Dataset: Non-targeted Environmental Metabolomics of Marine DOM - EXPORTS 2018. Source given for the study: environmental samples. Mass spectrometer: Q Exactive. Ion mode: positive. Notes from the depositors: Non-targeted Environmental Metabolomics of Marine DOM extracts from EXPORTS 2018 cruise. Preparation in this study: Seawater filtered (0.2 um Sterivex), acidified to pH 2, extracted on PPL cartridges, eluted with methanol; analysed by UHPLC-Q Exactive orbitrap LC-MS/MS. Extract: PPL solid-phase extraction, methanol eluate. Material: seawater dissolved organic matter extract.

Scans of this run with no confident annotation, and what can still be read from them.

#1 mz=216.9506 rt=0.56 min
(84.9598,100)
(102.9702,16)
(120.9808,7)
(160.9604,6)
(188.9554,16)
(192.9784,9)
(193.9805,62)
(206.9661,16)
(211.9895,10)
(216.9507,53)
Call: Likely inorganic or metal-containing ion.

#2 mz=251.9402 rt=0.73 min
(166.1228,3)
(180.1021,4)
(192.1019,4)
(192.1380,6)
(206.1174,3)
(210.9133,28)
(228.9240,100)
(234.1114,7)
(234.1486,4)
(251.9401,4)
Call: Likely inorganic or metal-containing ion.

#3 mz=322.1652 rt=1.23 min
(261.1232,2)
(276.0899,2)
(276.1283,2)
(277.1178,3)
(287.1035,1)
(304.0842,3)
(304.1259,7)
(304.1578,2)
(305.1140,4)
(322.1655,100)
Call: Tentative composition C17H24NO5+. This spectrum alone may not be enough to confirm it.

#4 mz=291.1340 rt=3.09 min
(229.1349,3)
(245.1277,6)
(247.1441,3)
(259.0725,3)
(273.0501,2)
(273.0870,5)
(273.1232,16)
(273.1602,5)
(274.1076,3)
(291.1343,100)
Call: Tentative composition C15H19N2O4+.
Peak formulas, by exact mass: 245.1277 C14H17N2O2+ loss of CH2O2; 247.1441 C14H19N2O2+ loss of CO2; 273.1232 C15H17N2O3+ loss of H2O; 274.1076 C15H16NO4+ loss of NH3; 291.1343 precursor

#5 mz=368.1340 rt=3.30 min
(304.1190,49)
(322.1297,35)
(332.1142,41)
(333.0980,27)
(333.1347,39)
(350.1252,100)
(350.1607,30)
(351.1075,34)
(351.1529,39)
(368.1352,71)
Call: Tentative composition C17H22NO8+.

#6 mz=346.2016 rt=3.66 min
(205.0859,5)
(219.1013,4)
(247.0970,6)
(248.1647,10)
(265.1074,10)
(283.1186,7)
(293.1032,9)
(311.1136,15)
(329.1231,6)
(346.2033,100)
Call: Tentative composition C20H28NO4+. Another ion of the same compound would help confirm this.

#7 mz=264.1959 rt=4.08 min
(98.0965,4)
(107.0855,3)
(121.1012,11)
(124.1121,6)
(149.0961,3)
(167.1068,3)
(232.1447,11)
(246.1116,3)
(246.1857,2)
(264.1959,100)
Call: The ion is C16H26NO2+.
Peak formulas, by exact mass: 98.0965 C6H12N+; 107.0855 C8H11+; 121.1012 C9H13+; 124.1121 C8H14N+; 149.0961 C10H13O+; 167.1068 C10H15O2+ loss of C6H11N; 246.1857 C16H24NO+ loss of H2O; 264.1959 precursor

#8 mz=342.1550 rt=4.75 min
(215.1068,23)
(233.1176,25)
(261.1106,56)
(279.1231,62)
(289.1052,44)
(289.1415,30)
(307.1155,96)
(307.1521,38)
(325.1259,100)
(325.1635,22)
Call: C16H24NO7+; most likely C16H20O7 as [M+NH4]+. No structure assigned.

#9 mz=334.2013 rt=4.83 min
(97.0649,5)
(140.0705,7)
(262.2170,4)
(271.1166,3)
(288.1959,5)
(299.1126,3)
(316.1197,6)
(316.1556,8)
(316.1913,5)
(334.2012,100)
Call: The ion is C19H28NO4+.
Peak formulas, by exact mass: 97.0649 C6H9O+; 140.0705 C7H10NO2+; 262.2170 C17H28NO+ loss of C2O3; 288.1959 C18H26NO2+ loss of CH2O2; 316.1913 C19H26NO3+ loss of H2O; 334.2012 precursor

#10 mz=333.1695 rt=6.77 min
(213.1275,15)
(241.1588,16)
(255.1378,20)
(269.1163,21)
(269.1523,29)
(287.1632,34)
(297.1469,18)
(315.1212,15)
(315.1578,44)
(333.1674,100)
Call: Mass differences fit H2O to 315.1578, CH2O2 to 287.1632.

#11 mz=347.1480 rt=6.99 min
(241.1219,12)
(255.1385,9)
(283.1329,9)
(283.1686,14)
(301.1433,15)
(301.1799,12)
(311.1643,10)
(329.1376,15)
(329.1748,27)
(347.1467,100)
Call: Mass differences fit H2O to 329.1376, CH2O2 to 301.1433, CH2O2 + H2O to 283.1329.

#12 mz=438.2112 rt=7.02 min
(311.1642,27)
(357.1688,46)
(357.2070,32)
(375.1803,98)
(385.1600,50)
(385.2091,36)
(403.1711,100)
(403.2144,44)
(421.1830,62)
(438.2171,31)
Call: The ion is C22H32NO8+.
Peak formulas, by exact mass: 311.1642 C20H23O3+; 357.1688 C21H25O5+ loss of CH7NO3; 375.1803 C21H27O6+ loss of CH5NO2; 385.2091 C19H31NO7+•; 438.2171 precursor

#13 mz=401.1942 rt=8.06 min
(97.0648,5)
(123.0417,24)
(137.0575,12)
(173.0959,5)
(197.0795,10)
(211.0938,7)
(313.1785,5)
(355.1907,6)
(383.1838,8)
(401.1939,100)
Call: C21H30NaO6+; most likely C21H30O6 as [M+Na]+. No structure assigned.
Peak formulas, by exact mass: 97.0648 C6H9O+; 123.0417 C5H8NaO2+; 137.0575 C6H10NaO2+; 173.0959 C12H13O+; 211.0938 C9H16NaO4+; 313.1785 C18H26NaO3+ loss of C3H4O3; 383.1838 C21H28NaO5+ loss of H2O; 401.1939 precursor

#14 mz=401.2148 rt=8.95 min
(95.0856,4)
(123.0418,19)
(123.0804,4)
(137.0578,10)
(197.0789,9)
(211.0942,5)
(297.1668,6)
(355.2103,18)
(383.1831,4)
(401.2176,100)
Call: Mass differences fit CH2O2 to 355.2103. Low-mass fragments fit 95.0856 C7H11+. Formula candidates: C18H34NaO8+ (91% of fragment height).

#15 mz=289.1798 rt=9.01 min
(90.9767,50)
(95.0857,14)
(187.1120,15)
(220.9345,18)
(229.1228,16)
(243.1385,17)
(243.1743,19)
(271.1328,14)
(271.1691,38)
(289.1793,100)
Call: The ion is C18H25O3+.
Peak formulas, by exact mass: 95.0857 C7H11+; 187.1120 C13H15O+; 229.1228 C15H17O2+ loss of C3H8O; 243.1385 C16H19O2+ loss of C2H6O; 243.1743 C17H23O+ loss of CH2O2; 271.1691 C18H23O2+ loss of H2O; 289.1793 precursor

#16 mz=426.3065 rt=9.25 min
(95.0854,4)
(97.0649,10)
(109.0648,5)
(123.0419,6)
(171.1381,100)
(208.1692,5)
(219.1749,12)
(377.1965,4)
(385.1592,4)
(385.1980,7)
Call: Low-mass fragments fit 171.1381 C10H19O2+, 97.0649 C6H9O+. Formula candidates: C20H44NO8+ (82% of fragment height).

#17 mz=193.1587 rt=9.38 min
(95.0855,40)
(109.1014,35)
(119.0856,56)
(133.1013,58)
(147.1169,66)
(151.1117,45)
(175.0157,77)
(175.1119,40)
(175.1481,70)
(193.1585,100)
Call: The ion is C13H21O+. Possibly formed in the source.
Peak formulas, by exact mass: 95.0855 C7H11+ loss of C6H10O; 109.1014 C8H13+ loss of C5H8O; 119.0856 C9H11+ loss of C4H10O; 133.1013 C10H13+ loss of C3H8O; 147.1169 C11H15+ loss of C2H6O; 151.1117 C10H15O+ loss of C3H6; 175.1481 C13H19+ loss of H2O; 193.1585 precursor

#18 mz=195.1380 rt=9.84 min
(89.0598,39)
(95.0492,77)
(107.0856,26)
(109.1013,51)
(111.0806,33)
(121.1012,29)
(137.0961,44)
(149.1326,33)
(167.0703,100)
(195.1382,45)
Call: C12H19O2+; most likely C12H18O2 as [M+H]+. No structure assigned.
Peak formulas, by exact mass: 95.0492 C6H7O+; 107.0856 C8H11+ loss of C4H8O2; 109.1013 C8H13+ loss of C4H6O2; 111.0806 C7H11O+ loss of C5H8O; 121.1012 C9H13+ loss of C3H6O2; 137.0961 C9H13O+ loss of C3H6O; 149.1326 C11H17+ loss of CH2O2; 195.1382 precursor

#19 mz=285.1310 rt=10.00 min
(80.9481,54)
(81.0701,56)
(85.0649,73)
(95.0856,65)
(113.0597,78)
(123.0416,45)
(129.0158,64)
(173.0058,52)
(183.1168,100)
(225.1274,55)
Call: Tentative composition C12H22NaO6+. This spectrum alone may not be enough to confirm it.
Peak formulas, by exact mass: 81.0701 C6H9+; 85.0649 C5H9O+; 95.0856 C7H11+; 113.0597 C6H9O2+; 123.0416 C5H8NaO2+; 129.0158 C3H6NaO4+; 173.0058 C4H6NaO6+

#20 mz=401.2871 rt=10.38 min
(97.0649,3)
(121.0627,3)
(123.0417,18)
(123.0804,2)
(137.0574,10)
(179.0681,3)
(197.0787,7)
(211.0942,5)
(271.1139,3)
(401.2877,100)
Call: Low-mass fragments fit 97.0649 C6H9O+. Formula candidates: C20H42NaO6+ (80% of fragment height).

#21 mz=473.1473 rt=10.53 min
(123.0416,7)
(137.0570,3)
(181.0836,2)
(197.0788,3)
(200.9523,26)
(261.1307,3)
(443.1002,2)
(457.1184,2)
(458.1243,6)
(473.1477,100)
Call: Unknown.

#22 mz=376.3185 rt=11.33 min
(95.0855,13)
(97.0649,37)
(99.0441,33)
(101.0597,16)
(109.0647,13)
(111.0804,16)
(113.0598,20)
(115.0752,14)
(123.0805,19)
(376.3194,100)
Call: Low-mass fragments fit 115.0752 C6H11O2+, 113.0598 C6H9O2+, 111.0804 C7H11O+, 109.0647 C7H9O+, 101.0597 C5H9O2+, 99.0441 C5H7O2+, 97.0649 C6H9O+, 95.0855 C7H11+.
